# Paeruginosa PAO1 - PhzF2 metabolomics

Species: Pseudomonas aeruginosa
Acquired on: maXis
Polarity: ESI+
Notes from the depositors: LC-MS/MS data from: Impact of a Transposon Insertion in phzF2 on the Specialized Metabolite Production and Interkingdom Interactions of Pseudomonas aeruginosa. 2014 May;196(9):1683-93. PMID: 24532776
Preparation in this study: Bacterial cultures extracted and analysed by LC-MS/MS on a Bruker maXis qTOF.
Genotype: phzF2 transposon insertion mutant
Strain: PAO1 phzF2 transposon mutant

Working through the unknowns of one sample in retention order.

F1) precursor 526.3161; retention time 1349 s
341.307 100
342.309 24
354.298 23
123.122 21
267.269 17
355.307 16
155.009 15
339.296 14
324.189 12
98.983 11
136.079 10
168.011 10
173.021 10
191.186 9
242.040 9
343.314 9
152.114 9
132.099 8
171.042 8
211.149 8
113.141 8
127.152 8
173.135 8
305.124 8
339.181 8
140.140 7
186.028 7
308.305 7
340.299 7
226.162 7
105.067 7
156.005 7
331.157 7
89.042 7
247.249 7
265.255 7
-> Likely the lipid LPS 18:0 (C24H48NO9P, [M+H]+).
Assigned peaks: 354.298 = C21H40NO3+; 341.307 = C21H41O3+; 267.269 = C18H35O+; 265.255 = C18H33O+; 211.149 = C16H19+; 173.021 = C3H10O6P+; 171.042 = C4H12O5P+; 156.005 = C2H7NO5P+; 155.009 = C3H8O5P+; 98.983 = H4O4P+

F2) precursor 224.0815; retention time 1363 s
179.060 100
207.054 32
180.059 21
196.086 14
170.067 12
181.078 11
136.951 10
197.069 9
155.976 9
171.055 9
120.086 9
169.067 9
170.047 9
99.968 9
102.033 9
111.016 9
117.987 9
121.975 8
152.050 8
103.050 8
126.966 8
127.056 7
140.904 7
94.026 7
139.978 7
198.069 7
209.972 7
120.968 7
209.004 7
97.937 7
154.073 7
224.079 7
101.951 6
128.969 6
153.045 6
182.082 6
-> Ion formula probably C13H10N3O+.
Assigned peaks: 224.079 = precursor; 207.054 = C13H7N2O+ (loss of NH3); 197.069 = C12H9N2O+ (loss of HCN); 196.086 = C12H10N3+ (loss of CO); 181.078 = C12H9N2+ (loss of HNCO); 179.060 = C12H7N2+ (loss of CH3NO); 171.055 = C10H7N2O+ (loss of C3H3N); 152.050 = C11H6N+ (loss of C2H4N2O); 127.056 = C10H7+ (loss of C3H3N3O); 102.033 = C7H4N+
Possible structures for C13H9N3O [M+H]+ (probability): phenazine-1-carboxamide, NC(=O)c1cccc2nc3ccccc3nc12, p=0.42; not listed, p=0.58

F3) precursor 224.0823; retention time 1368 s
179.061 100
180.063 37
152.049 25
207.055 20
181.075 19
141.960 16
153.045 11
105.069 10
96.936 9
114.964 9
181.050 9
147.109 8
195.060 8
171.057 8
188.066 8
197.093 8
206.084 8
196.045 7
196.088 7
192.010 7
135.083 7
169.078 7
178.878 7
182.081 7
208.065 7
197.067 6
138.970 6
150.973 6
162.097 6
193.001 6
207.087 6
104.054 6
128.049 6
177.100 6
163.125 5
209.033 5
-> Likely formula C13H9N3O ([M+H]+, ion C13H10N3O+).
Assigned peaks: 207.055 = C13H7N2O+ (loss of NH3); 196.088 = C12H10N3+ (loss of CO); 181.075 = C12H9N2+ (loss of HNCO); 179.061 = C12H7N2+ (loss of CH3NO); 169.078 = C11H9N2+ (loss of C2HNO); 152.049 = C11H6N+ (loss of C2H4N2O); 128.049 = C9H6N+ (loss of C4H4N2O)
Possible structures for C13H9N3O [M+H]+ (probability): phenazine-1-carboxamide, NC(=O)c1cccc2nc3ccccc3nc12, p=0.43; not listed, p=0.57

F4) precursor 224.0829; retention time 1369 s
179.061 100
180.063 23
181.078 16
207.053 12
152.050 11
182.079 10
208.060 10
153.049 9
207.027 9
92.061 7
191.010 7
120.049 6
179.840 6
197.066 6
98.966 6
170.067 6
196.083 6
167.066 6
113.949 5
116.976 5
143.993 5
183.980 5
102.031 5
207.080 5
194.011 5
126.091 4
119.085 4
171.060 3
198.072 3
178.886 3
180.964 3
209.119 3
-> Likely phenazine-1-carboxamide, NC(=O)c1cccc2nc3ccccc3nc12 (C13H9N3O, [M+H]+). Likely class: Diazanaphthalenes. This scan alone may not settle the call.
Assigned peaks: 207.053 = C13H7N2O+ (loss of NH3); 181.078 = C12H9N2+ (loss of HNCO); 179.061 = C12H7N2+ (loss of CH3NO); 152.050 = C11H6N+ (loss of C2H4N2O)
Possible structures for C13H9N3O [M+H]+ (probability): phenazine-1-carboxamide, NC(=O)c1cccc2nc3ccccc3nc12, p=0.90; not listed, p=0.10

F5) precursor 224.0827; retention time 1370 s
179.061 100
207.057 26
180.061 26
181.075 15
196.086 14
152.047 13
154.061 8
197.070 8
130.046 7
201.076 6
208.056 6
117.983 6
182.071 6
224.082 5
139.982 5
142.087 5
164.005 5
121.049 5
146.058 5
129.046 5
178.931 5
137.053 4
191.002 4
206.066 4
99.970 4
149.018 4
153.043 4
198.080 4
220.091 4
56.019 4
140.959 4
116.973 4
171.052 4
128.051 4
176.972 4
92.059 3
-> Likely phenazine-1-carboxamide, NC(=O)c1cccc2nc3ccccc3nc12 (C13H9N3O, [M+H]+). Likely class: Diazanaphthalenes. This scan alone may not settle the call.
Assigned peaks: 224.082 = precursor; 207.057 = C13H7N2O+ (loss of NH3); 197.070 = C12H9N2O+ (loss of HCN); 196.086 = C12H10N3+ (loss of CO); 182.071 = C11H8N3+ (loss of C2H2O); 181.075 = C12H9N2+ (loss of HNCO); 179.061 = C12H7N2+ (loss of CH3NO); 129.046 = C8H5N2+ (loss of C5H5NO)
Possible structures for C13H9N3O [M+H]+ (probability): phenazine-1-carboxamide, NC(=O)c1cccc2nc3ccccc3nc12, p=0.90; not listed, p=0.10

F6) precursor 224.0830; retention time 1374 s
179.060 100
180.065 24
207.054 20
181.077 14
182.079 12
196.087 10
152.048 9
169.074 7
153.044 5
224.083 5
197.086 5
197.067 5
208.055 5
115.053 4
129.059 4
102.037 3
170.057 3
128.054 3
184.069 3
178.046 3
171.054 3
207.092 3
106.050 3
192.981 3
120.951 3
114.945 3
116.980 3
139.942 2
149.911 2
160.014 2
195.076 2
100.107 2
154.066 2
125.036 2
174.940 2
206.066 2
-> Likely phenazine-1-carboxamide, NC(=O)c1cccc2nc3ccccc3nc12 (C13H9N3O, [M+H]+). Likely class: Diazanaphthalenes. This scan alone may not settle the call.
Assigned peaks: 224.083 = precursor; 207.054 = C13H7N2O+ (loss of NH3); 196.087 = C12H10N3+ (loss of CO); 181.077 = C12H9N2+ (loss of HNCO); 179.060 = C12H7N2+ (loss of CH3NO)
Possible structures for C13H9N3O [M+H]+ (probability): phenazine-1-carboxamide, NC(=O)c1cccc2nc3ccccc3nc12, p=0.90; not listed, p=0.10

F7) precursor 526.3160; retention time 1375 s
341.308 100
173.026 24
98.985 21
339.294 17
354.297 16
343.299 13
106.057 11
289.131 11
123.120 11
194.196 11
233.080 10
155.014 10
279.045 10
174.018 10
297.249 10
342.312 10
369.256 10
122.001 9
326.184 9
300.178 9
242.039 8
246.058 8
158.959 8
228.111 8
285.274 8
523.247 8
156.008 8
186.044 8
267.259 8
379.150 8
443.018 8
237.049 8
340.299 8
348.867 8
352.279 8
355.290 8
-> A weak lead: LPS 18:0, C24H48NO9P, [M+H]+.
Assigned peaks: 369.256 = C21H38O3P+; 354.297 = C21H40NO3+; 341.308 = C21H41O3+; 300.178 = C15H26NO5+; 122.001 = C2H5NO3P+; 98.985 = H4O4P+

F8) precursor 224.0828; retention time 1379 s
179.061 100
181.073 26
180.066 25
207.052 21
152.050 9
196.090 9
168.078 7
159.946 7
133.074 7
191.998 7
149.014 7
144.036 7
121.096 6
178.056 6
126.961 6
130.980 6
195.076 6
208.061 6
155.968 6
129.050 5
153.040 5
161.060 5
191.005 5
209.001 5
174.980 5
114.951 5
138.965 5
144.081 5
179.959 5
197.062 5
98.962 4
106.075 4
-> Likely phenazine-1-carboxamide, NC(=O)c1cccc2nc3ccccc3nc12 (C13H9N3O, [M+H]+). Likely class: Diazanaphthalenes. This scan alone may not settle the call.
Assigned peaks: 179.061 = C12H7N2+ (loss of CH3NO); 152.050 = C11H6N+ (loss of C2H4N2O)
Possible structures for C13H9N3O [M+H]+ (probability): phenazine-1-carboxamide, NC(=O)c1cccc2nc3ccccc3nc12, p=0.89; not listed, p=0.11
